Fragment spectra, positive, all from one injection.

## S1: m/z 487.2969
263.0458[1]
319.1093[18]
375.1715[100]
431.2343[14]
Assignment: Tentatively CC(C)(C)c1cc2c(c(C(C)(C)C)c1)OP(=O)(O)Oc1c(cc(C(C)(C)C)cc1C(C)(C)C)C2 (C29H43O4P, [M+H]+). Likely class: Organic phosphoric acids and derivatives. (p = 0.54). Observed at 5.3 min.
Possible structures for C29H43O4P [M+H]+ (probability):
- CC(C)(C)c1cc2c(c(C(C)(C)C)c1)OP(=O)(O)Oc1c(cc(C(C)(C)C)cc1C(C)(C)C)C2: 54%
- CC(C)(C)c1ccc2c(C(C)(C)C)c1Cc1c(C(C)(C)C)ccc(c1C(C)(C)C)OP(=O)(O)O2: 4%
- COP1(=O)Oc2c(cc(C(C)(C)C)cc2C(C)(C)C)-c2cc(C(C)(C)C)cc(C(C)(C)C)c2O1: 4%
- CC(C)(C)c1cc2c(c(C(C)(C)C)c1)Cc1c(cc(C(C)(C)C)cc1C(C)(C)C)OP(=O)(O)O2: 4%
- not listed: 34%
Peaks:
- m/z 431.2343 C25H36O4P+ loss of C4H8
- m/z 375.1715 C21H28O4P+
- m/z 319.1093 C17H20O4P+

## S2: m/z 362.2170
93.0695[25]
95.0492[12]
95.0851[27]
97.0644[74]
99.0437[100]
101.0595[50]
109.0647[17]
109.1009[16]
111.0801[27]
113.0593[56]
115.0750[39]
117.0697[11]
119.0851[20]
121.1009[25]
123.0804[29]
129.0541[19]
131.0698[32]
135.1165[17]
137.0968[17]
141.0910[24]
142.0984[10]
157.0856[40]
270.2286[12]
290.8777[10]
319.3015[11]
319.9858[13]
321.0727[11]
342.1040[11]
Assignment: C17H32NO7+; most likely C17H28O7 as [M+NH4]+. No structure assigned. (p = 0.77). Observed at 5.3 min.
Peaks:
- m/z 157.0856 C8H13O3+
- m/z 141.0910 C8H13O2+
- m/z 137.0968 C9H13O+
- m/z 135.1165 C10H15+
- m/z 131.0698 C6H11O3+
- m/z 129.0541 C6H9O3+
- m/z 123.0804 C8H11O+
- m/z 121.1009 C9H13+
- m/z 119.0851 C9H11+
- m/z 117.0697 C9H9+
- m/z 115.0750 C6H11O2+
- m/z 113.0593 C6H9O2+
- m/z 111.0801 C7H11O+
- m/z 109.1009 C8H13+
- m/z 109.0647 C7H9O+
- m/z 101.0595 C5H9O2+
- m/z 99.0437 C5H7O2+
- m/z 97.0644 C6H9O+
- m/z 95.0851 C7H11+
- m/z 95.0492 C6H7O+
- m/z 93.0695 C7H9+

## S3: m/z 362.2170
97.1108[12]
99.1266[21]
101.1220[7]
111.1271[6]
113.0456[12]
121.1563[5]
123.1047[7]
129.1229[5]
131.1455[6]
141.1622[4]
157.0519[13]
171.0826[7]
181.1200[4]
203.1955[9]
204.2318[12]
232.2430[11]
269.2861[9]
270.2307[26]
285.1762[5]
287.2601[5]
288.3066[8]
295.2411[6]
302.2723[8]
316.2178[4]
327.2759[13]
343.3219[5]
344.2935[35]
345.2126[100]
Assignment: The ion is C17H32NO7+. This scan alone may not settle the call. Observed at 5.3 min.

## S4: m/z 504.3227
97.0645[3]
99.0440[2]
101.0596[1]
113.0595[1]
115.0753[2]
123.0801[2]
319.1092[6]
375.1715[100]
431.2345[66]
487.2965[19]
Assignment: Ion formula probably C29H47NO4P+. (p = 0.59). Observed at 5.3 min.
Possible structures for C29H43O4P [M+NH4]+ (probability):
- CC(C)(C)c1cc2c(c(C(C)(C)C)c1)OP(=O)(O)Oc1c(cc(C(C)(C)C)cc1C(C)(C)C)C2: 47%
- not listed: 53%
Peaks:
- m/z 487.2965 C29H44O4P+ loss of NH3
- m/z 431.2345 C25H36O4P+ loss of C4H11N
- m/z 375.1715 C21H28O4P+
- m/z 319.1092 C17H20O4P+

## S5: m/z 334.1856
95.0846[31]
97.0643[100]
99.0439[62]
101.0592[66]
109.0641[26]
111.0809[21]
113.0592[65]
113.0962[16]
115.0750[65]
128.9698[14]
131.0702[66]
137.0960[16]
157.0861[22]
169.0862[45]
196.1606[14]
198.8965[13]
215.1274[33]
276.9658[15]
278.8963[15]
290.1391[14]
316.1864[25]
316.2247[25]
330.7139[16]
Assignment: C15H28NO7+; most likely C15H24O7 as [M+NH4]+. No structure assigned. (p = 0.77). Observed at 5.3 min.
Peaks:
- m/z 215.1274 C11H19O4+
- m/z 169.0862 C9H13O3+
- m/z 157.0861 C8H13O3+
- m/z 137.0960 C9H13O+
- m/z 131.0702 C6H11O3+
- m/z 115.0750 C6H11O2+
- m/z 113.0962 C7H13O+
- m/z 113.0592 C6H9O2+
- m/z 111.0809 C7H11O+
- m/z 109.0641 C7H9O+
- m/z 101.0592 C5H9O2+
- m/z 99.0439 C5H7O2+
- m/z 97.0643 C6H9O+
- m/z 95.0846 C7H11+

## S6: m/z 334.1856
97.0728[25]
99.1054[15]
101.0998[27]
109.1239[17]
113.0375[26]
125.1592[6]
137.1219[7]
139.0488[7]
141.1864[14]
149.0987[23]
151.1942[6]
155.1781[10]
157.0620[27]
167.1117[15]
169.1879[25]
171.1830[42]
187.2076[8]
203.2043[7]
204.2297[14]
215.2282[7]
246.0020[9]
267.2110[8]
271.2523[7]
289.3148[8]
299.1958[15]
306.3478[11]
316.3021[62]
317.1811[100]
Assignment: The ion is C15H28NO7+. This scan alone may not settle the call. Observed at 5.3 min.

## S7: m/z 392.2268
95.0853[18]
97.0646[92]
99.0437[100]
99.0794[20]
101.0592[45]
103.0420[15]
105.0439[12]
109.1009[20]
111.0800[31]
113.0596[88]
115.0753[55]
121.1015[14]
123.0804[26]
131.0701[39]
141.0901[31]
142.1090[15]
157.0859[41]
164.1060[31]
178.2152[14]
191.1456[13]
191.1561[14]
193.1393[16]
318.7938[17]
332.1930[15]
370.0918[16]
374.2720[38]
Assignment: Ion formula probably C18H34NO8+. This scan alone may not settle the call. (p = 0.75). Observed at 5.4 min.
Peaks:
- m/z 164.1060 C10H14NO+
- m/z 157.0859 C8H13O3+
- m/z 141.0901 C8H13O2+
- m/z 131.0701 C6H11O3+
- m/z 123.0804 C8H11O+
- m/z 121.1015 C9H13+
- m/z 115.0753 C6H11O2+
- m/z 113.0596 C6H9O2+
- m/z 111.0800 C7H11O+
- m/z 109.1009 C8H13+
- m/z 103.0420 C7H5N+•
- m/z 101.0592 C5H9O2+
- m/z 99.0794 C6H11O+
- m/z 99.0437 C5H7O2+
- m/z 97.0646 C6H9O+
- m/z 95.0853 C7H11+

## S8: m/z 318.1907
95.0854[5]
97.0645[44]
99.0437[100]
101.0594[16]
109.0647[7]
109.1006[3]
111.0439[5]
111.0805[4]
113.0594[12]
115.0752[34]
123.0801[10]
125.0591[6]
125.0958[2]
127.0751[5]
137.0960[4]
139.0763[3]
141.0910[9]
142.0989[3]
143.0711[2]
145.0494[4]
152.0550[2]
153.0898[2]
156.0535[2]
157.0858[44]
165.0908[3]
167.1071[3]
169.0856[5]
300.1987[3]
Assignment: C15H28NO6+; most likely C15H24O6 as [M+NH4]+. No structure assigned. (p = 0.87). Observed at 5.4 min.
Possible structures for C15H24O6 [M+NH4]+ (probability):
- CC=COC1C(C2COC(C)(C)O2)OC2OC(C)(C)OC21: 11%
- not listed: 89%
Peaks:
- m/z 169.0856 C9H13O3+
- m/z 157.0858 C8H13O3+
- m/z 145.0494 C6H9O4+
- m/z 141.0910 C8H13O2+
- m/z 137.0960 C9H13O+
- m/z 127.0751 C7H11O2+
- m/z 125.0591 C7H9O2+
- m/z 123.0801 C8H11O+
- m/z 115.0752 C6H11O2+
- m/z 113.0594 C6H9O2+
- m/z 111.0805 C7H11O+
- m/z 111.0439 C6H7O2+
- m/z 109.0647 C7H9O+
- m/z 101.0594 C5H9O2+
- m/z 99.0437 C5H7O2+
- m/z 97.0645 C6H9O+
- m/z 95.0854 C7H11+

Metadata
Instrument: LTQ Velos ETD
Method: LC-MS/MS lipidomics positive mode
Run type: pooled QC
Study: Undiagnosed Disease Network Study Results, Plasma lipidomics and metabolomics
